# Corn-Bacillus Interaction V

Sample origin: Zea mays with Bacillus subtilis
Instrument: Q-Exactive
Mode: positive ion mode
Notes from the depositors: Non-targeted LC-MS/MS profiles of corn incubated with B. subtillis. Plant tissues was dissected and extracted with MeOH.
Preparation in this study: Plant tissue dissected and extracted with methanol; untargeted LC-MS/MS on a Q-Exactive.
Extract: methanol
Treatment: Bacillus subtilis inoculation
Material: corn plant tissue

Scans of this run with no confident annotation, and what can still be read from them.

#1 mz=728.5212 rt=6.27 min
79.0545 , 81 [C6H7+]
81.0701 , 382 [C6H9+]
83.0865 , 60 [C6H11+]
91.0543 , 45 [C7H7+]
93.0700 , 107 [C7H9+]
95.0856 , 316 [C7H11+]
107.0856 , 77 [C8H11+]
109.1013 , 151 [C8H13+]
119.0856 , 54 [C9H11+]
121.1012 , 80 [C9H13+]
123.1168 , 95 [C9H15+]
133.1029 , 65
135.1167 , 64 [C10H15+]
169.0262 , 87 [C4H10O5P+]
263.2366 , 72 [C18H31O+]
599.5037 , 1000 [C39H67O4+ (CH8NO4P lost)]
600.5071 , 516
601.5097 , 93
Result: Tentative composition C40H75NO8P+.

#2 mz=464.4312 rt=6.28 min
83.0857 , 105 [C6H11+]
85.1022 , 181 [C6H13+]
89.0598 , 1000
90.0636 , 34
95.0858 , 34
97.1023 , 63
107.0716 , 61
133.0860 , 468
151.0986 , 54
177.1122 , 111
195.1228 , 338 [C8H19O5+]
447.3500 , 51
447.4138 , 283
448.4092 , 116
Result: Tentatively 2-[2-[2-(2-octadecoxyethoxy)ethoxy]ethoxy]ethanol, CCCCCCCCCCCCCCCCCCOCCOCCOCCOCCO or a related isomer (C26H54O5, [M+NH4]+).
Possible structures for C26H54O5 [M+NH4]+ (probability): 2-[2-[2-(2-octadecoxyethoxy)ethoxy]ethoxy]ethanol, CCCCCCCCCCCCCCCCCCOCCOCCOCCOCCO (0.66) | other (0.34)

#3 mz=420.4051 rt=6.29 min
83.0863 , 33
85.1013 , 167 [C6H13+]
89.0598 , 1000
90.0639 , 50
97.1022 , 40 [C7H13+]
107.0701 , 61 [C4H11O3+]
133.0861 , 318
151.0966 , 824 [C6H15O4+]
152.1018 , 59
195.1252 , 32
403.3774 , 135 [C24H51O4+ (NH3 lost)]
404.3875 , 46
Result: Tentatively 2-[2-(2-octadecoxyethoxy)ethoxy]ethanol, CCCCCCCCCCCCCCCCCCOCCOCCOCCO or a related isomer (C24H50O4, [M+NH4]+).
Possible structures for C24H50O4 [M+NH4]+ (probability): 2-[2-(2-octadecoxyethoxy)ethoxy]ethanol, CCCCCCCCCCCCCCCCCCOCCOCCOCCO (0.66) | CC(C)CCCCCCCCCCCCCCCOCCOCCOCCO (in silico) (0.03) | other (0.31)

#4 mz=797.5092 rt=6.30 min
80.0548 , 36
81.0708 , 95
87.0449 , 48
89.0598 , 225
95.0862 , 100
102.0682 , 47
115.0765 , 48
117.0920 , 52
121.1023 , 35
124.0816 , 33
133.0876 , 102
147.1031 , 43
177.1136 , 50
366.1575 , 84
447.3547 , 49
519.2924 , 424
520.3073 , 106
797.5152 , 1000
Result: Fragments with one fitting formula: 95.0862 C7H11+, 89.0598 C4H9O2+, 87.0449 C4H7O2+, 81.0708 C6H9+. Often a marker: 89.0598 (polyethylene glycol unit); isomers are possible.

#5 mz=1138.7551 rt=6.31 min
83.0494 , 143 [C5H7O+]
107.0493 , 256 [C7H7O+]
149.0599 , 170 [C9H9O2+]
163.1118 , 597 [C11H15O+]
205.1225 , 131 [C13H17O2+]
219.1745 , 1000 [C15H23O+]
220.1780 , 163
415.1763 , 121 [C23H27O7+]
563.2277 , 639
564.2324 , 240
619.2910 , 318
620.2930 , 118
675.3532 , 314 [C40H51O9+]
676.3574 , 137
729.2882 , 170 [C41H45O12+]
731.4150 , 308 [C44H59O9+]
732.4197 , 106
787.4806 , 82 [C48H67O9+]
Result: Tentative composition C69H104NO12+.
Possible structures for C69H100O12 [M+NH4]+ (probability): CC(C)(C)c1cc(CCC(=O)OC(OC(=O)CCc2cc(C(C)(C)C)c(O)c(C(C)(C)C)c2)(OC(=O)CCc2cc(C(C)(C)C)c(O)c(C(C)(C)C)c2)OC(=O)CCc2cc(C(C)(C)C)c(O)c(C(C)(C)C)c2)cc(C(C)(C)C)c1O (0.11) | CC(C)(C)c1cc(CCC(=O)OCC(COC(=O)CCc2cc(C(C)(C)C)c(O)c(C(C)(C)C)c2)(COC(=O)CCc2cc(C(C)(C)C)c(O)c(C(C)(C)C)c2)COC(=O)CCc2cc(C(C)(C)C)c(O)c(C(C)(C)C)c2)ccc1O (0.09) | other (0.80)

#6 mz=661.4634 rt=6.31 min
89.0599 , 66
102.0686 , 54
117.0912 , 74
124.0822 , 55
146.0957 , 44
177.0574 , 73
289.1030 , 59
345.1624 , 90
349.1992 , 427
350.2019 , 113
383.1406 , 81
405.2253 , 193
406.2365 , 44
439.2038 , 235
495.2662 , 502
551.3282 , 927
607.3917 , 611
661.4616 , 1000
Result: Tentative composition C37H66NaO8+. Much of the strong signal is not assigned to this ion.

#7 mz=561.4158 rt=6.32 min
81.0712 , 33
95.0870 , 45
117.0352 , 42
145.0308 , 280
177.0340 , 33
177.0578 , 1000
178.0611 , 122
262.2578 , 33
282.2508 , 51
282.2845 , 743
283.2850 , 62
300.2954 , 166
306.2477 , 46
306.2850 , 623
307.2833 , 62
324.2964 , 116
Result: Tentative composition C34H57O6+. A better scan would help confirm this. Much of the strong signal is not assigned to this ion.

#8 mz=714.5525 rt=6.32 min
81.0700 , 34
93.0699 , 33
94.0651 , 41 [C6H8N+]
95.0855 , 36
119.0856 , 33
121.1012 , 40 [C9H13+]
233.2263 , 32
245.2263 , 40 [C18H29+]
250.2528 , 77 [C17H32N+]
262.2527 , 1000 [C18H32N+]
263.2562 , 216
272.2582 , 38
280.2630 , 73 [C18H34NO+]
516.4775 , 133 [C34H62NO2+ (C6H14O7 lost)]
517.4808 , 59
518.4909 , 38
534.4878 , 73 [C34H64NO3+ (C6H12O6 lost)]
535.4913 , 34
Result: Tentatively the lipid HexCer 34:2;O3 (C40H75NO9, [M+H]+).

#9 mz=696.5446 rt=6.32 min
81.0701 , 44 [C6H9+]
93.0700 , 37
94.0652 , 55 [C6H8N+]
95.0856 , 54 [C7H11+]
107.0856 , 32
119.0856 , 242 [C9H11+]
121.1012 , 48 [C9H13+]
133.1012 , 31
135.1168 , 31
245.2261 , 38
250.2530 , 61 [C17H32N+]
262.2528 , 1000 [C18H32N+]
263.2562 , 210
272.2586 , 39
280.2628 , 52 [C18H34NO+]
516.4775 , 122 [C34H62NO2+ (C6H12O6 lost)]
517.4806 , 59
518.4918 , 46 [C34H64NO2+ (C6H10O6 lost)]
Result: Tentatively the lipid HexCer 34:3;O2 (C40H73NO8, [M+H]+).

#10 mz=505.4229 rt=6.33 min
81.0707 , 9 [C6H9+]
97.0270 , 9 [C3H6NaO2+]
109.1023 , 5
135.1174 , 6 [C10H15+]
181.1027 , 8
195.1513 , 5
199.1135 , 15
217.1263 , 9
241.2960 , 5
245.1206 , 21
246.1222 , 8
311.2942 , 89 [C20H39O2+ (C10H19NaO2 lost)]
400.8495 , 7
431.3858 , 56 [C27H52NaO2+ (C3H6O2 lost)]
432.3987 , 24 [C29H52O2+•]
447.7540 , 5
505.4227 , 1000 [C30H58NaO4+ precursor]
Result: Likely formula C30H58O4 ([M+Na]+, ion C30H58NaO4+). Another ion of the same compound would help confirm this.

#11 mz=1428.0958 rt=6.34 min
81.0709 , 32
93.0709 , 34
94.0662 , 34
121.1012 , 46 [C9H13+]
245.2307 , 38
250.2528 , 61 [C17H32N+]
262.2527 , 1000 [C18H32N+]
263.2563 , 171
272.2575 , 39
280.2632 , 61 [C18H34NO+]
516.4776 , 192 [C34H62NO2+]
517.4815 , 73
518.5011 , 32
534.4879 , 192
535.4893 , 46
696.5392 , 104
697.5397 , 52
Result: Tentatively the lipid HexCer 34:2;O3 (C40H75NO9, [2M+H]+). Another ion of the same compound would help confirm this.

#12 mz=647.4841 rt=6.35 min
87.0441 , 48 [C4H7O2+]
89.0599 , 81
95.0856 , 39
102.0677 , 59
117.0338 , 42 [C8H5O+]
117.0911 , 52 [C6H13O2+]
124.0809 , 51
133.0861 , 60
145.0285 , 258 [C9H5O2+]
146.0319 , 91
146.0938 , 49
177.0548 , 1000 [C10H9O3+]
178.0582 , 452
179.0599 , 87
335.2192 , 224 [C18H32NaO4+]
336.2230 , 44
391.2456 , 122 [C21H36NaO5+]
647.4857 , 709 [C37H68NaO7+ precursor]
Result: Likely formula C37H68O7 ([M+Na]+, ion C37H68NaO7+). A better scan would help confirm this.

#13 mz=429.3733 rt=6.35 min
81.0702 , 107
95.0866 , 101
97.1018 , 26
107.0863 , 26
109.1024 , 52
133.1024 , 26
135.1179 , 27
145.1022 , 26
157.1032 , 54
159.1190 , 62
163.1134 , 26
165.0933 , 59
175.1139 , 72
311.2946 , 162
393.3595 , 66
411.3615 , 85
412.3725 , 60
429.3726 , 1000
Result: Composition C29H49O2+; not identified further.

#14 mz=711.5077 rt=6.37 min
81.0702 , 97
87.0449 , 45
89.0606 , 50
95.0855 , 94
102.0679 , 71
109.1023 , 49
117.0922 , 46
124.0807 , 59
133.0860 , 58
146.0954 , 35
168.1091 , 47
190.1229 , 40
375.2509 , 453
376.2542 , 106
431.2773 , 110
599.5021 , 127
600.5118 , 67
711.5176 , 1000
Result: Fragments with one fitting formula: 133.0860 C6H13O3+, 95.0855 C7H11+, 89.0606 C4H9O2+, 87.0449 C4H7O2+, 81.0702 C6H9+.

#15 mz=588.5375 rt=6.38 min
81.0703 , 37
95.0857 , 40
306.2787 , 541 [C20H36NO+]
307.2835 , 134
308.2941 , 1000 [C20H38NO+]
309.2983 , 269
324.2894 , 105 [C20H38NO2+]
326.3053 , 288 [C20H40NO2+]
327.3090 , 72
Result: Likely formula C38H69NO3 ([M+H]+, ion C38H70NO3+).
Possible structures for C38H69NO3 [M+H]+ (probability): CCCCCC=CCC=CCCCCCCCC(=O)NCCOC(=O)CCCCCCCC=CCCCCCCCC (in silico) (0.14) | other (0.86)

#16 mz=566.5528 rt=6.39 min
81.0700 , 208 [C6H9+]
83.0857 , 128 [C6H11+]
95.0856 , 240 [C7H11+]
97.1013 , 116 [C7H13+]
109.1025 , 117
266.2836 , 333 [C18H36N+]
281.2953 , 158
282.2778 , 464 [C18H36NO+]
283.2826 , 140
284.2940 , 586 [C18H38NO+]
285.2971 , 123
302.3062 , 131 [C18H40NO2+]
309.3308 , 94
310.3150 , 359
311.3183 , 103
368.3518 , 114 [C23H46NO2+ (C13H26O lost)]
548.5402 , 1000 [C36H70NO2+ (H2O lost)]
549.5427 , 519
Result: Tentatively the lipid Cer 36:1;O2 (C36H71NO3, [M+H]+).

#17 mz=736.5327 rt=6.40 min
80.0552 , 9
87.0450 , 12 [C4H7O2+]
89.0597 , 22
102.0686 , 25
117.0909 , 19 [C6H13O2+]
124.0822 , 12
133.0874 , 9
146.0958 , 12 [C10H12N+]
168.1093 , 8
177.1144 , 11
190.1224 , 8 [C12H16NO+]
212.1353 , 7
317.2472 , 21 [C21H33O2+]
318.2499 , 17
320.2606 , 9
482.3073 , 24 [C24H45NNaO7+]
574.4923 , 5
736.5334 , 1000 [C40H75NNaO9+ precursor]
Result: Composition C40H75NNaO9+; not identified further.

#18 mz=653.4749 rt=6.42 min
81.0701 , 35 [C6H9+]
83.0865 , 15
87.0451 , 15
89.0606 , 17
95.0859 , 29 [C7H11+]
133.0874 , 16
149.0618 , 15
239.0557 , 24 [C11H11O6+]
317.1735 , 20
317.2084 , 405 [C18H30NaO3+]
318.2119 , 80
319.2266 , 16 [C20H31O3+]
337.2734 , 38 [C21H37O3+]
373.2354 , 125 [C21H34NaO4+]
374.2394 , 30
653.4753 , 1000 [C39H66NaO6+ precursor]
Result: Likely formula C39H66O6 ([M+Na]+, ion C39H66NaO6+).

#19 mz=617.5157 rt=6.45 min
79.0552 , 133 [C6H7+]
81.0701 , 465 [C6H9+]
83.0865 , 146 [C6H11+]
89.0607 , 154
93.0701 , 238 [C7H9+]
95.0866 , 432 [C7H11+]
97.1022 , 120 [C7H13+]
107.0854 , 188 [C8H11+]
109.1011 , 252 [C8H13+]
119.0870 , 114
121.1011 , 205 [C9H13+]
133.0860 , 199
135.1169 , 180 [C10H15+]
149.1347 , 142
262.2573 , 114
339.2953 , 133
599.5042 , 214 [C39H67O4+ (H2O lost)]
617.5169 , 1000 [C39H69O5+ precursor]
Result: Tentative composition C39H69O5+.

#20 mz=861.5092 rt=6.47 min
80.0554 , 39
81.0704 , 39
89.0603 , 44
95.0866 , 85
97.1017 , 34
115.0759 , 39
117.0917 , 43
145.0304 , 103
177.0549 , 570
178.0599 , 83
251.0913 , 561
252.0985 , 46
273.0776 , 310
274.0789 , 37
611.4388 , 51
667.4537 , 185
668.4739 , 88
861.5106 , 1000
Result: Fragments with one fitting formula: 117.0917 C6H13O2+, 115.0759 C6H11O2+, 97.1017 C7H13+, 89.0603 C4H9O2+, 81.0704 C6H9+.

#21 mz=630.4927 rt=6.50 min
117.0924 , 53
123.0806 , 67 [C8H11O+]
151.0755 , 232 [C9H11O2+]
167.0725 , 52
169.0498 , 336 [C8H9O4+]
169.0860 , 108 [C9H13O3+]
179.0703 , 68 [C10H11O3+]
195.0653 , 293 [C10H11O4+]
197.0809 , 289 [C10H13O4+]
221.0451 , 60 [C11H9O5+]
223.0605 , 244 [C11H11O5+]
241.0709 , 1000 [C11H13O6+]
242.0747 , 141
259.0804 , 69 [C11H15O7+]
297.1330 , 366 [C15H21O6+]
298.1368 , 72
315.1444 , 99 [C15H23O7+]
447.3477 , 58
Result: Likely formula C35H64O8 ([M+NH4]+, ion C35H68NO8+).

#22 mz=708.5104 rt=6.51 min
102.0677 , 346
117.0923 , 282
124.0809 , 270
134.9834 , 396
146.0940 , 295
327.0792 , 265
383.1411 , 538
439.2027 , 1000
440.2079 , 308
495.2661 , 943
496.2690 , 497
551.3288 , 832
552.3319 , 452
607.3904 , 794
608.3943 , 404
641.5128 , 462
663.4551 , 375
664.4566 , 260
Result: Neutral losses: C2H7N to 663.4551.

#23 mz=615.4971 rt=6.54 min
80.0553 , 6
81.0708 , 13 [C6H9+]
83.0864 , 6 [C6H11+]
87.0445 , 5 [C4H7O2+]
89.0606 , 17
95.0859 , 9 [C7H11+]
102.0686 , 14
117.0921 , 6
121.1024 , 5
124.0818 , 6
133.0874 , 6
615.4966 , 1000 [C39H67O5+ precursor]
Result: Tentative composition C39H67O5+.

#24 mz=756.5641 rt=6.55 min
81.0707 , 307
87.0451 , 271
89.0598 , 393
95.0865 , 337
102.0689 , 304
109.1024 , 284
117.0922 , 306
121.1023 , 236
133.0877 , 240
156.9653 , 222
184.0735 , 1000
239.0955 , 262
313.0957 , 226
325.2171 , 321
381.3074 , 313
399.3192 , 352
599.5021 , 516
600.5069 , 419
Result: Fragments with one fitting formula: 89.0598 C4H9O2+, 81.0707 C6H9+. Often a marker: 89.0598 (polyethylene glycol unit); isomers are possible.

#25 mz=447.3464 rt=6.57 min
145.0285 , 183 [C9H5O2+]
177.0335 , 31
177.0548 , 1000 [C10H9O3+]
178.0583 , 108
195.0653 , 244 [C10H11O4+]
196.0691 , 31
Result: Tentatively octadecyl (E)-3-(4-hydroxy-3-methoxyphenyl)prop-2-enoate, CCCCCCCCCCCCCCCCCCOC(=O)C=Cc1ccc(O)c(OC)c1 or a related isomer (C28H46O4, [M+H]+). Class: Cinnamic acids and derivatives.
Possible structures for C28H46O4 [M+H]+ (probability): octadecyl (E)-3-(4-hydroxy-3-methoxyphenyl)prop-2-enoate, CCCCCCCCCCCCCCCCCCOC(=O)C=Cc1ccc(O)c(OC)c1 (0.56) | COc1cc(C=CC(=O)OCCCCCCCCCCCCCCCC(C)C)ccc1O (0.11) | other (0.33)
